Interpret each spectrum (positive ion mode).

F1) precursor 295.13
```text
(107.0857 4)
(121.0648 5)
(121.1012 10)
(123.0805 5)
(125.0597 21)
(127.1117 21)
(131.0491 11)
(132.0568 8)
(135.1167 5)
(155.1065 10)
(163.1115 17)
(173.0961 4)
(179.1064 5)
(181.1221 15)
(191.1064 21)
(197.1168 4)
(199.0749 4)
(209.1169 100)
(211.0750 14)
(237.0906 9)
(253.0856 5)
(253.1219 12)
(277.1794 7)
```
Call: Low-mass fragments fit 163.1115 C11H15O+, 155.1065 C9H15O2+, 135.1167 C10H15+, 127.1117 C8H15O+, 125.0597 C7H9O2+, 123.0805 C8H11O+. tR 3.4 min.

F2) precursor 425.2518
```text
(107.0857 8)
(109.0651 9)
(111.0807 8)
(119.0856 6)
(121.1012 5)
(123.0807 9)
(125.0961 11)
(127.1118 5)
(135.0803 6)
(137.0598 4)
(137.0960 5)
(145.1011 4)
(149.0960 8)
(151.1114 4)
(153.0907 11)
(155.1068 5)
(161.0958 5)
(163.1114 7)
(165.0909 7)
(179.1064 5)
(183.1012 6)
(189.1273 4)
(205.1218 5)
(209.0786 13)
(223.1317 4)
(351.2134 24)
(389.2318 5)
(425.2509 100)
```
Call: Low-mass fragments fit 163.1114 C11H15O+, 155.1068 C9H15O2+, 151.1114 C10H15O+, 149.0960 C10H13O+, 145.1011 C11H13+, 137.0960 C9H13O+, 137.0598 C8H9O2+, 135.0803 C9H11O+, 127.1118 C8H15O+, 125.0961 C8H13O+, 123.0807 C8H11O+, 119.0856 C9H11+, 111.0807 C7H11O+, 109.0651 C7H9O+, 107.0857 C8H11+. tR 3.4 min.

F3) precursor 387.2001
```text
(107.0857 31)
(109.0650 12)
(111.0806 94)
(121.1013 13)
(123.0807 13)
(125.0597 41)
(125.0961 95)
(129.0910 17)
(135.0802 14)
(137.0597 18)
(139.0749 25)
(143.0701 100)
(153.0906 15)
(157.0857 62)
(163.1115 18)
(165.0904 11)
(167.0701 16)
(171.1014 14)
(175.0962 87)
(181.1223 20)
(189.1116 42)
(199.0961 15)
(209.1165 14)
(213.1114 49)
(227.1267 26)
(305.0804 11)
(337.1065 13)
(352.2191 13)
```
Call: Low-mass fragments fit 171.1014 C9H15O3+, 163.1115 C11H15O+, 157.0857 C8H13O3+, 143.0701 C7H11O3+, 135.0802 C9H11O+, 129.0910 C7H13O2+, 125.0961 C8H13O+, 125.0597 C7H9O2+, 123.0807 C8H11O+, 111.0806 C7H11O+, 109.0650 C7H9O+, 107.0857 C8H11+. tR 3.4 min.

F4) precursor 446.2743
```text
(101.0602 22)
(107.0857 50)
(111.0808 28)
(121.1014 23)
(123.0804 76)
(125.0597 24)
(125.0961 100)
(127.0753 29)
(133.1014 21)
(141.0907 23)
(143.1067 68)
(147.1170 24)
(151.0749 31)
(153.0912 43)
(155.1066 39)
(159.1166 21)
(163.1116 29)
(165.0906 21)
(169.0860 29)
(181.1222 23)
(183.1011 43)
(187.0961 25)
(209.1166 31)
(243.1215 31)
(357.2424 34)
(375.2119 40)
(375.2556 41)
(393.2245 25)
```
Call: Low-mass fragments fit 169.0860 C9H13O3+, 163.1116 C11H15O+, 159.1166 C12H15+, 155.1066 C9H15O2+, 153.0912 C9H13O2+, 147.1170 C11H15+, 143.1067 C8H15O2+, 141.0907 C8H13O2+, 133.1014 C10H13+, 127.0753 C7H11O2+, 125.0961 C8H13O+, 125.0597 C7H9O2+, 123.0804 C8H11O+, 111.0808 C7H11O+, 107.0857 C8H11+, 101.0602 C5H9O2+. tR 3.4 min.

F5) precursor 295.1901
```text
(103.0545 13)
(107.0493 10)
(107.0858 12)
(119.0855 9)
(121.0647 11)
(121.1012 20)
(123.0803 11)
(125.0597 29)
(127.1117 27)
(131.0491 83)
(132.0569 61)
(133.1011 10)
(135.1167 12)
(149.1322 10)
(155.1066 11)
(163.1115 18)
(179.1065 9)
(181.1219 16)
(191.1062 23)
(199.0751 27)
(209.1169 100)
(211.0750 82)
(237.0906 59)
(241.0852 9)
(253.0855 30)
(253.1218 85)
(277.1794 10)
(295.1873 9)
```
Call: Low-mass fragments fit 163.1115 C11H15O+, 155.1066 C9H15O2+, 149.1322 C11H17+, 135.1167 C10H15+, 133.1011 C10H13+, 127.1117 C8H15O+, 125.0597 C7H9O2+, 123.0803 C8H11O+, 121.0647 C8H9O+, 119.0855 C9H11+, 107.0858 C8H11+, 107.0493 C7H7O+, 103.0545 C8H7+. tR 3.4 min.

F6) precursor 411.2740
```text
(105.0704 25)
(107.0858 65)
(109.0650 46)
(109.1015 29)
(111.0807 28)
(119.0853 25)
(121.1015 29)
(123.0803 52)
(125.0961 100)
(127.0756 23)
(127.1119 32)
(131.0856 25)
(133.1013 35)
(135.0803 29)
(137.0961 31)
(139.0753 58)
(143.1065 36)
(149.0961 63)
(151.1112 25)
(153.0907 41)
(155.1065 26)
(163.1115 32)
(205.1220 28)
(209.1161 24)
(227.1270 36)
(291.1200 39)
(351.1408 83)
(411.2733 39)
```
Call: Low-mass fragments fit 163.1115 C11H15O+, 155.1065 C9H15O2+, 149.0961 C10H13O+, 143.1065 C8H15O2+, 137.0961 C9H13O+, 135.0803 C9H11O+, 133.1013 C10H13+, 131.0856 C10H11+, 127.1119 C8H15O+, 127.0756 C7H11O2+, 125.0961 C8H13O+, 123.0803 C8H11O+, 119.0853 C9H11+, 111.0807 C7H11O+, 109.1015 C8H13+, 109.0650 C7H9O+, 107.0858 C8H11+, 105.0704 C8H9+. tR 3.4 min.

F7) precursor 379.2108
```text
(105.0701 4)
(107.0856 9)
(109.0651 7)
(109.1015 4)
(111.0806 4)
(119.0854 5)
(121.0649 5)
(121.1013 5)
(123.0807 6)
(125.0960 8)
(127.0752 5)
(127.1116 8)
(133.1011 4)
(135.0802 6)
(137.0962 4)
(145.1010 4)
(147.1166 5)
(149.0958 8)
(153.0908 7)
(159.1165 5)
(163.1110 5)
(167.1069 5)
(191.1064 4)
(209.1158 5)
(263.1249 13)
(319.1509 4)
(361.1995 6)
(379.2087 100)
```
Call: Low-mass fragments fit 167.1069 C10H15O2+, 159.1165 C12H15+, 149.0958 C10H13O+, 147.1166 C11H15+, 145.1010 C11H13+, 137.0962 C9H13O+, 135.0802 C9H11O+, 133.1011 C10H13+, 127.1116 C8H15O+, 127.0752 C7H11O2+, 125.0960 C8H13O+, 123.0807 C8H11O+, 121.0649 C8H9O+, 119.0854 C9H11+, 111.0806 C7H11O+, 109.1015 C8H13+, 109.0651 C7H9O+, 107.0856 C8H11+, 105.0701 C8H9+. tR 3.4 min.

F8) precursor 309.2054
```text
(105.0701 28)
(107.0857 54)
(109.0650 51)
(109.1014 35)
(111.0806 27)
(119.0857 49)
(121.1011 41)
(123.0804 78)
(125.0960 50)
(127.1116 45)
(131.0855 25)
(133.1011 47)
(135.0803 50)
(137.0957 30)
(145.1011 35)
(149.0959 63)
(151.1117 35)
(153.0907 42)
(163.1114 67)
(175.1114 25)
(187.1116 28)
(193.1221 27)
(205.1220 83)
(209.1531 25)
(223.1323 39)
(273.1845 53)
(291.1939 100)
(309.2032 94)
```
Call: Low-mass fragments fit 163.1114 C11H15O+, 151.1117 C10H15O+, 149.0959 C10H13O+, 145.1011 C11H13+, 137.0957 C9H13O+, 135.0803 C9H11O+, 133.1011 C10H13+, 131.0855 C10H11+, 127.1116 C8H15O+, 125.0960 C8H13O+, 123.0804 C8H11O+, 119.0857 C9H11+, 111.0806 C7H11O+, 109.1014 C8H13+, 109.0650 C7H9O+, 107.0857 C8H11+, 105.0701 C8H9+. tR 3.5 min.

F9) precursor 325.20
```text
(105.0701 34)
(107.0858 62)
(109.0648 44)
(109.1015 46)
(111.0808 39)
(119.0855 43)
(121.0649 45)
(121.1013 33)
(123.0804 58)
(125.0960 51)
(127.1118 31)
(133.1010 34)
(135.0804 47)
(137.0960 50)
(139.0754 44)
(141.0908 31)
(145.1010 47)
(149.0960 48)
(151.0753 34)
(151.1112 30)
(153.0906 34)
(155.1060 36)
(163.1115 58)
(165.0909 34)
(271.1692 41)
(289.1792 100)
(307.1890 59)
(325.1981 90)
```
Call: Low-mass fragments fit 163.1115 C11H15O+, 151.1112 C10H15O+, 151.0753 C9H11O2+, 149.0960 C10H13O+, 145.1010 C11H13+, 141.0908 C8H13O2+, 139.0754 C8H11O2+, 137.0960 C9H13O+, 135.0804 C9H11O+, 133.1010 C10H13+, 127.1118 C8H15O+, 125.0960 C8H13O+, 123.0804 C8H11O+, 121.0649 C8H9O+, 119.0855 C9H11+, 111.0808 C7H11O+, 109.1015 C8H13+, 109.0648 C7H9O+, 107.0858 C8H11+, 105.0701 C8H9+. tR 3.5 min.

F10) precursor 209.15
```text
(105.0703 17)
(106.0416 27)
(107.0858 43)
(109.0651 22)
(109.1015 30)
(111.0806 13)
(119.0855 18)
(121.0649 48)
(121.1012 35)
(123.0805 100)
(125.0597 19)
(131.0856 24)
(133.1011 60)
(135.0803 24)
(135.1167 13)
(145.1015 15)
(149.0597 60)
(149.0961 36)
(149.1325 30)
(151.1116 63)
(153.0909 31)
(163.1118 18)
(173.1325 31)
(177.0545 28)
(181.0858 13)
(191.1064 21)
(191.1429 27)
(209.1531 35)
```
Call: No annotation. tR 3.5 min.

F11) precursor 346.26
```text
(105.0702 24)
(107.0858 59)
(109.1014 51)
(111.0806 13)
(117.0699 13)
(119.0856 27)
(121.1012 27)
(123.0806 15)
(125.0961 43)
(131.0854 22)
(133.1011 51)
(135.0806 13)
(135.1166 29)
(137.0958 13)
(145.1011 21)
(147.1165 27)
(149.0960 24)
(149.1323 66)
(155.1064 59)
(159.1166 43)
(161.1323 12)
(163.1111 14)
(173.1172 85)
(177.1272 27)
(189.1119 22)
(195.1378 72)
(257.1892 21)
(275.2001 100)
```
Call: Low-mass fragments fit 173.1172 C9H17O3+, 155.1064 C9H15O2+, 145.1011 C11H13+, 137.0958 C9H13O+, 135.1166 C10H15+, 135.0806 C9H11O+, 133.1011 C10H13+, 131.0854 C10H11+, 125.0961 C8H13O+, 123.0806 C8H11O+, 119.0856 C9H11+, 117.0699 C9H9+, 111.0806 C7H11O+, 109.1014 C8H13+, 107.0858 C8H11+, 105.0702 C8H9+. tR 3.6 min.

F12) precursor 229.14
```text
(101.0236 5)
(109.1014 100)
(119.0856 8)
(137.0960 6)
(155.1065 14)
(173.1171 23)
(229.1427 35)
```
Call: Low-mass fragments fit 173.1171 C9H17O3+, 155.1065 C9H15O2+. tR 3.6 min.

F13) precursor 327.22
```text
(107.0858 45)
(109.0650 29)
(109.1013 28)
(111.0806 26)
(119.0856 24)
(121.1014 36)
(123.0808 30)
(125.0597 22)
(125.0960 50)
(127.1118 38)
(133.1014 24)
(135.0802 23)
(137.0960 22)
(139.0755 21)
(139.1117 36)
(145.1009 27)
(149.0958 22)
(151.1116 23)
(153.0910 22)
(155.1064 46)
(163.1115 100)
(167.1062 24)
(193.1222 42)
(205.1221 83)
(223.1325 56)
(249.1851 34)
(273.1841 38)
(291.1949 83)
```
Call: Low-mass fragments fit 163.1115 C11H15O+, 151.1116 C10H15O+, 149.0958 C10H13O+, 139.1117 C9H15O+, 137.0960 C9H13O+, 135.0802 C9H11O+, 133.1014 C10H13+, 127.1118 C8H15O+, 125.0960 C8H13O+, 125.0597 C7H9O2+, 123.0808 C8H11O+, 119.0856 C9H11+, 111.0806 C7H11O+, 109.1013 C8H13+, 109.0650 C7H9O+, 107.0858 C8H11+. tR 3.6 min.

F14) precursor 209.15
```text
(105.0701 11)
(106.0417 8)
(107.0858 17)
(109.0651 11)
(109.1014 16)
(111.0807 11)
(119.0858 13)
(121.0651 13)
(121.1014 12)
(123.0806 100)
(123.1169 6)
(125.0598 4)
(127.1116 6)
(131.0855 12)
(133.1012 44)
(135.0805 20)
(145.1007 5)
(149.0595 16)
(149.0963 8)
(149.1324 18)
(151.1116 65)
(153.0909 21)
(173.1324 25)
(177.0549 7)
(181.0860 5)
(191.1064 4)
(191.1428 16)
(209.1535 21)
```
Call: Low-mass fragments fit 127.1116 C8H15O+. tR 3.6 min.

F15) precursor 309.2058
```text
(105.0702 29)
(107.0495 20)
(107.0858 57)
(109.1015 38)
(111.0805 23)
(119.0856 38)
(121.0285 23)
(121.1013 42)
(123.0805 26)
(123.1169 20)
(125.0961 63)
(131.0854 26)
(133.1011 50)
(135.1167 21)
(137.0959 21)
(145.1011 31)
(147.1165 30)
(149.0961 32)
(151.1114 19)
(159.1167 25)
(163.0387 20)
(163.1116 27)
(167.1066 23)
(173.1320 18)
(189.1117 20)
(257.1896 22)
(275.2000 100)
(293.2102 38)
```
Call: Low-mass fragments fit 173.1320 C13H17+, 163.1116 C11H15O+, 159.1167 C12H15+, 151.1114 C10H15O+, 149.0961 C10H13O+, 147.1165 C11H15+, 145.1011 C11H13+, 137.0959 C9H13O+, 135.1167 C10H15+, 133.1011 C10H13+, 131.0854 C10H11+, 125.0961 C8H13O+, 123.1169 C9H15+, 123.0805 C8H11O+, 119.0856 C9H11+, 111.0805 C7H11O+, 109.1015 C8H13+, 107.0858 C8H11+, 107.0495 C7H7O+, 105.0702 C8H9+. tR 3.6 min.

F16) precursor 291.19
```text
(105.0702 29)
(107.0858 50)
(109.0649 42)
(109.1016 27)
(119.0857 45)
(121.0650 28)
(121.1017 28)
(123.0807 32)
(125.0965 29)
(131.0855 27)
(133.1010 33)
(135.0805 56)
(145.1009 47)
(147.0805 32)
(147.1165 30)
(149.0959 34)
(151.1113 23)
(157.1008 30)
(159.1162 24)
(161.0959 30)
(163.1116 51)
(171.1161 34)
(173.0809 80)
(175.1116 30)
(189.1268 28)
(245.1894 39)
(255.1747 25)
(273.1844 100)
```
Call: Low-mass fragments fit 173.0809 C8H13O4+, 157.1008 C12H13+, 147.1165 C11H15+, 145.1009 C11H13+, 133.1010 C10H13+, 131.0855 C10H11+, 125.0965 C8H13O+, 119.0857 C9H11+, 109.1016 C8H13+, 107.0858 C8H11+, 105.0702 C8H9+. tR 3.7 min.

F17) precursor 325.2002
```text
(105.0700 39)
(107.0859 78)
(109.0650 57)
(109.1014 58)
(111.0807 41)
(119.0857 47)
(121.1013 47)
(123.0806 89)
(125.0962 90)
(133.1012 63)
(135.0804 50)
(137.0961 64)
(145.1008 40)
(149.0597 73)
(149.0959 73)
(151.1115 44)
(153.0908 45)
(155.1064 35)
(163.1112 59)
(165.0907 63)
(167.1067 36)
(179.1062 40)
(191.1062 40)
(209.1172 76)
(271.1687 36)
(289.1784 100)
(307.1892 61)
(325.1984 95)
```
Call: Low-mass fragments fit 167.1067 C10H15O2+, 155.1064 C9H15O2+, 151.1115 C10H15O+, 149.0959 C10H13O+, 145.1008 C11H13+, 137.0961 C9H13O+, 135.0804 C9H11O+, 133.1012 C10H13+, 125.0962 C8H13O+, 123.0806 C8H11O+, 119.0857 C9H11+, 111.0807 C7H11O+, 109.1014 C8H13+, 109.0650 C7H9O+, 107.0859 C8H11+, 105.0700 C8H9+. tR 3.7 min.

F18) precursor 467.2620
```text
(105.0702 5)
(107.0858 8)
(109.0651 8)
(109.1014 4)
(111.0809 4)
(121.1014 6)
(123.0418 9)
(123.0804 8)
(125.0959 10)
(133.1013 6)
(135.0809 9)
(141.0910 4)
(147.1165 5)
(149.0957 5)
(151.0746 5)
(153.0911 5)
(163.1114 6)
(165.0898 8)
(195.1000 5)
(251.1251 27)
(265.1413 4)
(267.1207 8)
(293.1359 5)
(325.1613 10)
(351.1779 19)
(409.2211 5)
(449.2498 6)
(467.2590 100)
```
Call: Low-mass fragments fit 163.1114 C11H15O+, 153.0911 C9H13O2+, 149.0957 C10H13O+, 147.1165 C11H15+, 141.0910 C8H13O2+, 135.0809 C9H11O+, 133.1013 C10H13+, 125.0959 C8H13O+, 123.0804 C8H11O+, 111.0809 C7H11O+, 109.1014 C8H13+, 109.0651 C7H9O+, 107.0858 C8H11+, 105.0702 C8H9+. tR 3.7 min.

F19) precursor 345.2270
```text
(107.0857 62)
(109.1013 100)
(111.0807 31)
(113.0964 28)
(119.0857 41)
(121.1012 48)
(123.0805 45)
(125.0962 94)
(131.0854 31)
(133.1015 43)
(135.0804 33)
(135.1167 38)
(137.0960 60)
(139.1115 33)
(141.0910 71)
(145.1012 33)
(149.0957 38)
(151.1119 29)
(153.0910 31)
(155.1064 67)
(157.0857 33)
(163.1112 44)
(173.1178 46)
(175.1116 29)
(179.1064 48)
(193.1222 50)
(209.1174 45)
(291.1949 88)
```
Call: Low-mass fragments fit 157.0857 C8H13O3+, 155.1064 C9H15O2+, 153.0910 C9H13O2+, 151.1119 C10H15O+, 145.1012 C11H13+, 141.0910 C8H13O2+, 139.1115 C9H15O+, 137.0960 C9H13O+, 135.1167 C10H15+, 135.0804 C9H11O+, 133.1015 C10H13+, 131.0854 C10H11+, 125.0962 C8H13O+, 123.0805 C8H11O+, 119.0857 C9H11+, 113.0964 C7H13O+, 111.0807 C7H11O+, 109.1013 C8H13+, 107.0857 C8H11+. tR 3.8 min.

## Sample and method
Listed for the study as a whole: Homo sapiens, Felis catus
Mass spectrometer: qExactive
Preparation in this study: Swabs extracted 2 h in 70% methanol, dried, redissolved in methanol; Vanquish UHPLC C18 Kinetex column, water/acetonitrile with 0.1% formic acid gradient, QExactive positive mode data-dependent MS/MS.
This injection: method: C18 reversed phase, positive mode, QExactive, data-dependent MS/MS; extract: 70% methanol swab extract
Dataset: Fermentation Festival Samples GNPS
